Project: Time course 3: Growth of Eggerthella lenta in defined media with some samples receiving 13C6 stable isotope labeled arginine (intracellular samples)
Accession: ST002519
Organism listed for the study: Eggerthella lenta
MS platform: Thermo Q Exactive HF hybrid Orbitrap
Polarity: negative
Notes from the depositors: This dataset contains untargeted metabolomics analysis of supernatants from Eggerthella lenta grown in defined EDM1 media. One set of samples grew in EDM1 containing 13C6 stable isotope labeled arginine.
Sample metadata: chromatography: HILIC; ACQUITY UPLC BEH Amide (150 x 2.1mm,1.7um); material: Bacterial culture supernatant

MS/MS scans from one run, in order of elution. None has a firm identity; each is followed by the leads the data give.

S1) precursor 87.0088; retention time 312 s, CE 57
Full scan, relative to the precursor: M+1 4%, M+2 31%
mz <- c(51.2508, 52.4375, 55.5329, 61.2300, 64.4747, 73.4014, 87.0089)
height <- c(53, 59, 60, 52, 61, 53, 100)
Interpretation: Ion formula probably C3H3O3-. This scan alone may not settle the call. Some main peaks are unassigned, so the spectrum may be mixed.

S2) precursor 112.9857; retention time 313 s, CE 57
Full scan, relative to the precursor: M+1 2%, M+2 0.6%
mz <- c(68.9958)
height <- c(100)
ann <- c("CF3- loss of CO2")
Interpretation: [M-H]- of C2HF3O2, probably Trifluoroacetic acid, O=C(O)C(F)(F)F. This scan alone may not settle the call. Estimated probability 0.76.
Chance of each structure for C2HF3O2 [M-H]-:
  Trifluoroacetic acid, O=C(O)C(F)(F)F (76%)
  other (24%)

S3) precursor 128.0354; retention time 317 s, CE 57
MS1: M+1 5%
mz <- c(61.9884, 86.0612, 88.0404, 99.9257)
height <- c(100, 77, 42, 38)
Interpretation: Ion formula probably C5H6NO3-. Estimated probability 0.81.

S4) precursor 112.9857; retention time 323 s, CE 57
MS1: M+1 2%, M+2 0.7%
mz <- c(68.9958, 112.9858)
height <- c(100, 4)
ann <- c("CF3- loss of CO2", "C2F3O2- (precursor)")
Interpretation: C2F3O2-; most likely C2HF3O2 as [M-H]-. No structure assigned. This scan alone may not settle the call. Estimated probability 0.90.
Chance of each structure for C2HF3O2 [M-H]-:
  Trifluoroacetic acid, O=C(O)C(F)(F)F (45%)
  2,2-difluoro-2-hydroxyacetyl fluoride, O=C(F)C(O)(F)F (5%)
  3,3,4-trifluorodioxetane, FC1OOC1(F)F (3%)
  other (47%)

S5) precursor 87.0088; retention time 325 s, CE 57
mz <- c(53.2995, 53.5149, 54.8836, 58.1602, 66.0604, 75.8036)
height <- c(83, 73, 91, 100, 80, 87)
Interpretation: Ion formula probably C3H3O3-. This scan alone may not settle the call. Some main peaks are unassigned, so the spectrum may be mixed.

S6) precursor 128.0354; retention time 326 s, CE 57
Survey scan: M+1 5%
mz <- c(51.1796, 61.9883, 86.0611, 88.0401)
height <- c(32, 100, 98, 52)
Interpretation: Ion formula probably C5H6NO3-. Estimated probability 0.81.

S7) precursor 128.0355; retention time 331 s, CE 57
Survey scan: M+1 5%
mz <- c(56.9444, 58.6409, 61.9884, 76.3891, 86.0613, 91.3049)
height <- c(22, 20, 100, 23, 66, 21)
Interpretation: Composition C5H6NO3-; not identified further. Some main peaks are unassigned, so the spectrum may be mixed.

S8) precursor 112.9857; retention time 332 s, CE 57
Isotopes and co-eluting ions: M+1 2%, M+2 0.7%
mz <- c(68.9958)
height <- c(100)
ann <- c("CF3- loss of CO2")
Interpretation: [M-H]- of C2HF3O2; best candidate, uncertain: Trifluoroacetic acid, O=C(O)C(F)(F)F. Class: Carboxylic acids and derivatives. This scan alone may not settle the call. Estimated probability 0.59.
Chance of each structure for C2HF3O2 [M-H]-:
  Trifluoroacetic acid, O=C(O)C(F)(F)F (59%)
  2,2-difluoro-2-hydroxyacetyl fluoride, O=C(F)C(O)(F)F (6%)
  difluoromethyl carbonofluoridate, O=C(F)OC(F)F (4%)
  other (31%)

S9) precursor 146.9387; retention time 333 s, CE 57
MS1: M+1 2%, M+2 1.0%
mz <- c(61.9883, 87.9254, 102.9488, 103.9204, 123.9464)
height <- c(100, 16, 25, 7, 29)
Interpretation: Reads as inorganic or metal-containing ion. Estimated probability 0.80.

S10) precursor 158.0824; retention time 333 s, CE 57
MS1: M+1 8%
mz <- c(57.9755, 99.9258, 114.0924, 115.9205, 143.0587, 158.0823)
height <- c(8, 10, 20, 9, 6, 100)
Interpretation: C7H12NO3-; most likely C7H13NO3 as [M-H]-. No structure assigned.

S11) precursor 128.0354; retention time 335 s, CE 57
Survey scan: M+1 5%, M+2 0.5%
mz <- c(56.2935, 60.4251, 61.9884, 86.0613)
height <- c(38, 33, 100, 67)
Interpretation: Composition C5H6NO3-; not identified further. Some main peaks are unassigned, so the spectrum may be mixed.

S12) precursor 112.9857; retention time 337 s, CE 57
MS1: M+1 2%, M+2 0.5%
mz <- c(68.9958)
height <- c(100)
ann <- c("CF3- loss of CO2")
Interpretation: [M-H]- of C2HF3O2, probably Trifluoroacetic acid, O=C(O)C(F)(F)F. Class: Carboxylic acids and derivatives. This scan alone may not settle the call. Estimated probability 0.72.
Chance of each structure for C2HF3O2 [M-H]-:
  Trifluoroacetic acid, O=C(O)C(F)(F)F (72%)
  other (28%)

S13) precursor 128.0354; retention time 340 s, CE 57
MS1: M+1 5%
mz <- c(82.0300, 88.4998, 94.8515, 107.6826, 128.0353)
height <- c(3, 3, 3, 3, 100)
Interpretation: Composition C5H6NO3-; not identified further. This scan alone may not settle the call.

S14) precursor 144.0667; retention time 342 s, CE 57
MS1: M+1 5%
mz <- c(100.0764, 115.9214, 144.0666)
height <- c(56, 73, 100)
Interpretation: Ion formula probably C6H10NO3-.

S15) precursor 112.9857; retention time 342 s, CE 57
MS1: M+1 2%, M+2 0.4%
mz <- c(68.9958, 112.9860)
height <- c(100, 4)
ann <- c("CF3- loss of CO2", "C2F3O2- (precursor)")
Interpretation: [M-H]- of C2HF3O2, probably Trifluoroacetic acid, O=C(O)C(F)(F)F. Class: Carboxylic acids and derivatives. This scan alone may not settle the call. Estimated probability 0.76.
Chance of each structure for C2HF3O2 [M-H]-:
  Trifluoroacetic acid, O=C(O)C(F)(F)F (76%)
  other (24%)
